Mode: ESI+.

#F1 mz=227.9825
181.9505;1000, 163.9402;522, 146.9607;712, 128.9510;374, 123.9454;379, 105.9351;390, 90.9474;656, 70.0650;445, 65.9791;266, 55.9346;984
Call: Likely inorganic or metal-containing ion. Retention time: 2.3 min.

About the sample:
Instrument: Q Exactive
Run type: blank
Dataset: BAAT knockout mouse metabolome
Repository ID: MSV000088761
